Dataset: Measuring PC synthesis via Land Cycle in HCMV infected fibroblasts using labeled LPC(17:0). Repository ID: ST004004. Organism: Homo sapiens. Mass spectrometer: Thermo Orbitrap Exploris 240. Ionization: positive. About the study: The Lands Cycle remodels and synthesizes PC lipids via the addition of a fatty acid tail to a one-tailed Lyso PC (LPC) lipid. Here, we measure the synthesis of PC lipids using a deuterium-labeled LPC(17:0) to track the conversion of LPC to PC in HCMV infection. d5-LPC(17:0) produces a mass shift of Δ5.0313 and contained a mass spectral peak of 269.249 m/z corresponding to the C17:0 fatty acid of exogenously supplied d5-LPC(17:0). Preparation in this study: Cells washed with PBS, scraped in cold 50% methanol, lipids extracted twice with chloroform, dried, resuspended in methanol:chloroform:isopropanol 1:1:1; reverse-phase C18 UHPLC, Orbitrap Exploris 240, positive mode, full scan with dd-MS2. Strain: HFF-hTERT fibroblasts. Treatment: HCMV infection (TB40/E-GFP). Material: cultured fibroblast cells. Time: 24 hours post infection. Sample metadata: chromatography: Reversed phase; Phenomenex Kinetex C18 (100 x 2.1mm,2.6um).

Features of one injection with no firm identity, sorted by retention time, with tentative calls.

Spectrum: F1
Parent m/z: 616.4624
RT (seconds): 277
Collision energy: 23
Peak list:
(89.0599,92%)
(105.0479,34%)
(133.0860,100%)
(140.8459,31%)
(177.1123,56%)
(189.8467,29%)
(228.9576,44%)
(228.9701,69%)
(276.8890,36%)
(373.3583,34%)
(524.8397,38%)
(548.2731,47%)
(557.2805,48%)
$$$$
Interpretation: [M+NH4]+ of C30H62O11; a weak lead is CCCCCCCCCCOCCOCCOCCOCCOCCOCCOCCOCCOCCOCCO or something close to it.

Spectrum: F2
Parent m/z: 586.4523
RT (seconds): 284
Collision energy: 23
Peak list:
(69.0320,22%)
(85.1012,25%) "C6H13+"
(89.0598,55%) "C4H9O2+"
(91.9550,23%)
(101.8596,25%)
(133.0860,100%) "C6H13O3+"
(177.1124,37%) "C8H17O4+"
(221.1387,25%) "C10H21O5+"
(228.9662,26%)
(245.0657,22%)
(248.8026,26%)
(264.1491,21%)
(443.9926,24%)
(525.1890,30%)
(569.4250,55%) "C29H61O10+ (loss of NH3)"
$$$$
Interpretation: Best ion formula, uncertain: C29H64NO10+.

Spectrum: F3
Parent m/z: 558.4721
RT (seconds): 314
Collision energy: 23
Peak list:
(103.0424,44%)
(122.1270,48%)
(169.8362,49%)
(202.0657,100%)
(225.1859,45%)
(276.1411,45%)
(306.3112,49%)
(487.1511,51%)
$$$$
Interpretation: Composition C32H64NO6+; not identified further. This scan alone may not settle the call. Much of the strong signal is not assigned to this ion.

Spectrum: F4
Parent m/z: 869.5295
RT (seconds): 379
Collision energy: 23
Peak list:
(115.0659,3%)
(120.9661,4%)
(122.9289,3%)
(133.0602,2%)
(145.8995,2%)
(148.0094,3%)
(148.8508,2%)
(184.0735,5%)
(225.9018,3%)
(228.9622,5%)
(365.3058,11%) "C23H41O3+"
(385.2733,6%) "C25H37O3+"
(387.2874,3%)
(407.2554,19%)
(485.2638,62%) "C23H43NaO7P+"
(505.2322,100%) "C25H39NaO7P+"
(506.2348,3%)
(507.2485,5%) "C25H41NaO7P+"
(531.2285,3%)
(695.9270,3%)
(730.2956,3%)
(869.5189,39%)
$$$$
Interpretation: Best ion formula, uncertain: C48H79NaO10P+.

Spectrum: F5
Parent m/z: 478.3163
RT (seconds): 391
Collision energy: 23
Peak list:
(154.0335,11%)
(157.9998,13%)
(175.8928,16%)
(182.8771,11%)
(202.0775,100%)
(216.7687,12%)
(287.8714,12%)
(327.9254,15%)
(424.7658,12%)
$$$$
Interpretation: Tentative formulas, best first: C27H44NO6+ 0.11.

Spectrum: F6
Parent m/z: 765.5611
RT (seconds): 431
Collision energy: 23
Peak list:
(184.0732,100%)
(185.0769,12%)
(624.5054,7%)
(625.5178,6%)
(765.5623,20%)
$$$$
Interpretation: Probably PC O-36:6, C44H78NO7P, as [M+H]+. The selected precursor is its M+1 isotope peak.

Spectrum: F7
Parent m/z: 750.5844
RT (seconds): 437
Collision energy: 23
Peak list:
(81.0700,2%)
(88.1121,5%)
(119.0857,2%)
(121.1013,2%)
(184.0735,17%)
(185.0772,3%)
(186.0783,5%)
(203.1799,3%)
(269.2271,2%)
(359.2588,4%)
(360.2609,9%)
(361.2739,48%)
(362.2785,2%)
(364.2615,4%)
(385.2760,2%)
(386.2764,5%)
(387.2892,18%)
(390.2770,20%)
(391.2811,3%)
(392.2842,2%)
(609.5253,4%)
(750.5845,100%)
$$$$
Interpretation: No annotation. The spectrum may be mixed.

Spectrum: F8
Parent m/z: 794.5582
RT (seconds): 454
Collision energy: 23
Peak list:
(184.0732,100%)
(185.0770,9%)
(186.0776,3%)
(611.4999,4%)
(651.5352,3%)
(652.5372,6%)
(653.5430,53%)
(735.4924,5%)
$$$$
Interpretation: Composition C45H79NO8P+; not identified further. Likely class: Glycerophospholipids. The selected precursor is its M+2 isotope peak.

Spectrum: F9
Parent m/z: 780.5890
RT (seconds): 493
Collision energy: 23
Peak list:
(184.0733,18%) "C5H15NO4P+"
(363.2894,8%) "C23H39O3+"
(389.3050,100%) "C25H41O3+"
(390.2768,10%) "C20H41NO4P+"
(391.3206,42%) "C25H43O3+"
(392.2923,22%) "C20H43NO4P+"
(417.3370,6%) "C27H45O3+"
(418.3070,3%)
(597.4841,3%)
(639.5692,6%) "C43H75O3+"
(721.4778,2%)
(737.5340,3%)
$$$$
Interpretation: Composition C45H83NO7P+; not identified further. Likely class: Glycerophospholipids. This scan alone may not settle the call.

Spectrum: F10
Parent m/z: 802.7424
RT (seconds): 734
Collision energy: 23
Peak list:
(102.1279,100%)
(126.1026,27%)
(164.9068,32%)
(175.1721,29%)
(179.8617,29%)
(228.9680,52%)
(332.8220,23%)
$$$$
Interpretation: Unknown.

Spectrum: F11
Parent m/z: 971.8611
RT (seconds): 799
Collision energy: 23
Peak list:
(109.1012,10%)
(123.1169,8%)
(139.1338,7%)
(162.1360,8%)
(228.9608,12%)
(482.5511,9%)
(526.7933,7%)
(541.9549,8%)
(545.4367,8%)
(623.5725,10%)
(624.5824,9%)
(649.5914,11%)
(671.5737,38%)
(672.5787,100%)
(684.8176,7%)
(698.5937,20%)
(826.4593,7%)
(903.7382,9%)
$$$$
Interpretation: Unknown.

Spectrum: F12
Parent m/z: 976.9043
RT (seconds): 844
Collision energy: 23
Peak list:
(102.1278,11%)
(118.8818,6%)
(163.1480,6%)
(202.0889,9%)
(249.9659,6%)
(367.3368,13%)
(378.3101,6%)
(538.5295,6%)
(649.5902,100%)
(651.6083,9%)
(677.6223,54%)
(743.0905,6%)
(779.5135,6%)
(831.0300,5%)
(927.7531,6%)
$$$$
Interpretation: Unassigned.

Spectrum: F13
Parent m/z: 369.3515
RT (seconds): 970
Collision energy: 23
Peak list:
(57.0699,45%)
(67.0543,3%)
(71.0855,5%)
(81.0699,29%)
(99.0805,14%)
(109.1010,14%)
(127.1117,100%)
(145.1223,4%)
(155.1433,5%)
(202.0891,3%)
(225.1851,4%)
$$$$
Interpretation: Best ion formula, uncertain: C27H45+. Possibly formed in the source. The spectrum may be mixed.

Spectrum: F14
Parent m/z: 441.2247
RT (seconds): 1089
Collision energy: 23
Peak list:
(202.0778,1%) "C16H10+•"
(228.9654,1%)
(441.2245,100%) "C24H34NaO6+ (precursor)"
$$$$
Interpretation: Best ion formula, uncertain: C24H34NaO6+. Another ion of the same compound would help confirm this.

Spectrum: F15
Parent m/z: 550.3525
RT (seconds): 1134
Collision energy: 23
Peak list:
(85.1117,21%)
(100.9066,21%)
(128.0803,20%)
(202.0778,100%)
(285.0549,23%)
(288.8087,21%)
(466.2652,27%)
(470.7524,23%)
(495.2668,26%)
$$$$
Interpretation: Tentative formulas, best first: C34H48NO5+ 0.13.
